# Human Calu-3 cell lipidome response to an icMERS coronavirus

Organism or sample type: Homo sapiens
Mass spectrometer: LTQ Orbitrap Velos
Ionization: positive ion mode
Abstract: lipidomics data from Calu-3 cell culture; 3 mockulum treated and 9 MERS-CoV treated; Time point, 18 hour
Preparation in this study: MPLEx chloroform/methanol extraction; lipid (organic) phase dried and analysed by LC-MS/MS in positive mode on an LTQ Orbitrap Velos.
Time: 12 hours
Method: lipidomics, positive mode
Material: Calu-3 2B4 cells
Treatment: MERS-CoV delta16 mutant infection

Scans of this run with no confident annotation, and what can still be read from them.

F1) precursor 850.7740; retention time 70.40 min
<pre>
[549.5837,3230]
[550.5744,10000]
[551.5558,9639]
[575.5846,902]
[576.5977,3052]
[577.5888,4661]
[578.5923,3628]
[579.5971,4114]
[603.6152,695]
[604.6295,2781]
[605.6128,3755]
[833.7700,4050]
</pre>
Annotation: Ion formula probably C53H102NO6+. What was isolated is the M+2 isotope of that ion.

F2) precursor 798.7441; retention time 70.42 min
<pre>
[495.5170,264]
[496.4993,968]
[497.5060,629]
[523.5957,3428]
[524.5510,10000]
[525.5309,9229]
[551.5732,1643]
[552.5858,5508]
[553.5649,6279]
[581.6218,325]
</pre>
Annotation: Ion formula probably C49H98NO6+. What was isolated is the M+2 isotope of that ion.

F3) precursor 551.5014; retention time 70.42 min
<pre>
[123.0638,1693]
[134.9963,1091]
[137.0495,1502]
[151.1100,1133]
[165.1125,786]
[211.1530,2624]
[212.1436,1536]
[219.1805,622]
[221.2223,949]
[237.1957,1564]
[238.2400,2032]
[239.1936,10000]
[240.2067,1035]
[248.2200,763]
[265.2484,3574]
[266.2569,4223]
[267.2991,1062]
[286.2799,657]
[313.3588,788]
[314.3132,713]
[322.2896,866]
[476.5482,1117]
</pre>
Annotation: Ion formula probably C35H67O4+. This scan alone may not settle the call.

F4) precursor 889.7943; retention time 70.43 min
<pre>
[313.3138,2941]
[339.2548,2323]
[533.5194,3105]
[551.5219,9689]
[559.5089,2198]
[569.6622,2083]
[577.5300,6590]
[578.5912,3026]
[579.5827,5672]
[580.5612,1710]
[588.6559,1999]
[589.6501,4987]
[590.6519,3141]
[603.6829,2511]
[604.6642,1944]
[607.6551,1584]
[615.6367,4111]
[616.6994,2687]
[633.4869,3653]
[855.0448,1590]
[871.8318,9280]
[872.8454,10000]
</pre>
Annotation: Ion formula probably C55H105N2O6+. Another ion of the same compound would help confirm this.

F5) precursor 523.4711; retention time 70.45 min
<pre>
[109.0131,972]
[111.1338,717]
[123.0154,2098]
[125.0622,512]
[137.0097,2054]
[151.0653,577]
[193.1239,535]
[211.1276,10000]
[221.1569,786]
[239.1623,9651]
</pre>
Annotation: Ion formula C33H63O4+; adduct and structure open. This scan alone may not settle the call.

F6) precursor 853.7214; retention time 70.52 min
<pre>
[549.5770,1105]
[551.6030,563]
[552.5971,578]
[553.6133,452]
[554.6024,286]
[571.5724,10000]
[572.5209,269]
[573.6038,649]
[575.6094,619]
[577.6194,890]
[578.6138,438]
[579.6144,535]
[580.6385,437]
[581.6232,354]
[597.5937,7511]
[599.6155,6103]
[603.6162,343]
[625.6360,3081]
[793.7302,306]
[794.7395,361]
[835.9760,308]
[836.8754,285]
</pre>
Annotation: Ion formula probably C53H98NaO6+. This scan alone may not settle the call.

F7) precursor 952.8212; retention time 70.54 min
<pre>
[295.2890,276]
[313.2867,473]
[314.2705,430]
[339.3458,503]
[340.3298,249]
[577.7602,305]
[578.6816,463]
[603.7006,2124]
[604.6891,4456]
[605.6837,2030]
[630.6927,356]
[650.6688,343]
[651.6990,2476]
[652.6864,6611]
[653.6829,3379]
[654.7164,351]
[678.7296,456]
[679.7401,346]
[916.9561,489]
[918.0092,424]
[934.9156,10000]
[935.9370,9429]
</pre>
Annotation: Ion formula probably C61H108NO6+. What was isolated is the M+2 isotope of that ion.

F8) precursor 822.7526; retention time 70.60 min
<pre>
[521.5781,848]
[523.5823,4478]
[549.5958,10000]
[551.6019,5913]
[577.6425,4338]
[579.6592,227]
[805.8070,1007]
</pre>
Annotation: Ion formula probably C51H100NO6+. This scan alone may not settle the call.

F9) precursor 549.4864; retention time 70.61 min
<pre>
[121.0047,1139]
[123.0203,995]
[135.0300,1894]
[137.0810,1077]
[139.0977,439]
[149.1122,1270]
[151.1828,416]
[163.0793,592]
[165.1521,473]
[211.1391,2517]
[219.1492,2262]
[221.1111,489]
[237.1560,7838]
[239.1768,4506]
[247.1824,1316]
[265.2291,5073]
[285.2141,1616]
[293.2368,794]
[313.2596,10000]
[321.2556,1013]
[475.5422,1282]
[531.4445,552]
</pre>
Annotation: Ion formula probably C35H65O4+. This scan alone may not settle the call.

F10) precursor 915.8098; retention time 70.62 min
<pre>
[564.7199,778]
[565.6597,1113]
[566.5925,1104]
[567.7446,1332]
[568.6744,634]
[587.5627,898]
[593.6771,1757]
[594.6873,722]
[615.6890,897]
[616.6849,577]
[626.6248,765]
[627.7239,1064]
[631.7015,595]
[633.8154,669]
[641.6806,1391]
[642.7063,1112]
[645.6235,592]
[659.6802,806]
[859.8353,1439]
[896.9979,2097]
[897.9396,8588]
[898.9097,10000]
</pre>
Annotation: Ion formula probably C57H107N2O6+. Another ion of the same compound would help confirm this.

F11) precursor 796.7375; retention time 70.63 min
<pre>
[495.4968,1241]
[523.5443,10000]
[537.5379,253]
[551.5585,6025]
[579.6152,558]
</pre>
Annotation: Ion formula probably C49H98NO6+.

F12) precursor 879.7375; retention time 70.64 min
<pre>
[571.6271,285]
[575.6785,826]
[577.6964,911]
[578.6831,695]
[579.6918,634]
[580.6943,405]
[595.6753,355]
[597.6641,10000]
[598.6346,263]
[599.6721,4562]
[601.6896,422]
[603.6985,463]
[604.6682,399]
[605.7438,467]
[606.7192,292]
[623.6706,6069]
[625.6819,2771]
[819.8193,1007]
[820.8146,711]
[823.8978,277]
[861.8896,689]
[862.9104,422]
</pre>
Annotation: Ion formula C55H100NaO6+; adduct and structure open. This scan alone may not settle the call.

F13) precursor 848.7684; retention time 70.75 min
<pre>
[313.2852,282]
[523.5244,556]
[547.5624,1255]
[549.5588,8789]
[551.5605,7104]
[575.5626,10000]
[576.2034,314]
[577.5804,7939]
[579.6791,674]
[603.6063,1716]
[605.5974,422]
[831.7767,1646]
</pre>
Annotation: Ion formula probably C53H102NO6+. This scan alone may not settle the call.

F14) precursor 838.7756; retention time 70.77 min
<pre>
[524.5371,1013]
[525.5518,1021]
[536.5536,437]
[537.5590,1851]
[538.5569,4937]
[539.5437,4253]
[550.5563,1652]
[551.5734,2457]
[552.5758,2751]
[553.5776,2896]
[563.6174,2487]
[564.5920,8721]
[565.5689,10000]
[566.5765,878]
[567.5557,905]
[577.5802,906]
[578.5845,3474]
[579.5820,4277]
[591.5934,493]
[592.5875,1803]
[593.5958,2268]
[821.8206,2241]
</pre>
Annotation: Ion formula probably C52H102NO6+. What was isolated is the M+2 isotope of that ion.

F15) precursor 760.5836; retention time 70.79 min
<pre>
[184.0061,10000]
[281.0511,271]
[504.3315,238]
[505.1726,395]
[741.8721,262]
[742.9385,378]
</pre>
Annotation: Ion formula C42H83NO8P+; adduct and structure open. This scan alone may not settle the call.

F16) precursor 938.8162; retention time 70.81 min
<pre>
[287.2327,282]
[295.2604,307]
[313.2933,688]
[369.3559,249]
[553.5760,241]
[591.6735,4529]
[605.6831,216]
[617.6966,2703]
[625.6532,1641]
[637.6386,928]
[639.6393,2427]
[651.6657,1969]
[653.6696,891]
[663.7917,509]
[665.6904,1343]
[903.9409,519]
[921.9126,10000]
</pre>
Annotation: Ion formula probably C60H108NO6+. This scan alone may not settle the call.

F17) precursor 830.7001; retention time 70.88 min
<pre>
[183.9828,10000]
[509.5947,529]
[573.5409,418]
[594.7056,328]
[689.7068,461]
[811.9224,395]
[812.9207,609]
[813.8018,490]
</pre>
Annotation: Ion formula probably C48H97NO7P+. This scan alone may not settle the call. Some main peaks are unassigned, so the spectrum may be mixed.

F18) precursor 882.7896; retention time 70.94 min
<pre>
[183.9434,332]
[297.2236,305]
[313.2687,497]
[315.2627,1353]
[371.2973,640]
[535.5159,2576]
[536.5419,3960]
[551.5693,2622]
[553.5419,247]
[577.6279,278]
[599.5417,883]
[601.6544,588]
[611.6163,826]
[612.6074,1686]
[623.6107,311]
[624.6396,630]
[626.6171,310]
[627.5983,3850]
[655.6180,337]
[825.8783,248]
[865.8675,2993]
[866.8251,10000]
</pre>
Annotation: Fragment formulas: 612.6074 C42H78NO+, 599.5417 C40H71O3+, 536.5419 C35H70NO2+. Ion formula probably C57H104NO5+. Some main peaks are unassigned, so the spectrum may be mixed.

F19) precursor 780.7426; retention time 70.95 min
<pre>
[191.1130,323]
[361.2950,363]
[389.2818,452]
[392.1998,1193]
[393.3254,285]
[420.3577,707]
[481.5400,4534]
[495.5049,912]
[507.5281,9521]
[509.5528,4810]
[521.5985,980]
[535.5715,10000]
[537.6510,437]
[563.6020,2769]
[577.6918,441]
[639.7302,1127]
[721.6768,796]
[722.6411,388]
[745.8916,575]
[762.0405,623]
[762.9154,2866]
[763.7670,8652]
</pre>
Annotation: Ion formula probably C49H98NO5+.

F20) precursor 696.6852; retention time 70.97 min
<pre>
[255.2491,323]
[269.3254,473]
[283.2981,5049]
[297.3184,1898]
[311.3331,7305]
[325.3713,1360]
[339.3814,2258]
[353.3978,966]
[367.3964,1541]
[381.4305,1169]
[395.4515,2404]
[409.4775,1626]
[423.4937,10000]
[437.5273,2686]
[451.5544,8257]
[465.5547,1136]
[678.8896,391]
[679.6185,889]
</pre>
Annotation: Main product ions: 423.4937 C30H63+, 409.4775 C29H61+. Ion formula probably C44H90NO4+.

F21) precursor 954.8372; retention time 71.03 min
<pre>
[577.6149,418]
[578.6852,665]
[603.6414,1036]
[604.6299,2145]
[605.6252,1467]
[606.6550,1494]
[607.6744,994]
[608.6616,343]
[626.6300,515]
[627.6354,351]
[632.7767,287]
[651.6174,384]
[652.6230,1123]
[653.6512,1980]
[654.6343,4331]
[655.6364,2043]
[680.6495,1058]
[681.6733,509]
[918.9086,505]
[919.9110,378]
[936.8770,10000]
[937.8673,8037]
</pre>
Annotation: Ion formula probably C61H110NO6+. What was isolated is the M+2 isotope of that ion.

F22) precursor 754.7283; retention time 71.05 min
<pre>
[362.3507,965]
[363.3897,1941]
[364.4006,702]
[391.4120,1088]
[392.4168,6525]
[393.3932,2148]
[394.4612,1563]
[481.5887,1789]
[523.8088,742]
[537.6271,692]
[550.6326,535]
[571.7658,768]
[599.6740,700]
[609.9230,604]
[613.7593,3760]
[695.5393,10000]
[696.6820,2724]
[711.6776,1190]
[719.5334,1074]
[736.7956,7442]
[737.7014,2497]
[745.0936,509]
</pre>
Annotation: Neutral losses: NH3 to 737.7014. Ion formula probably C47H96NO5+. This scan alone may not settle the call.
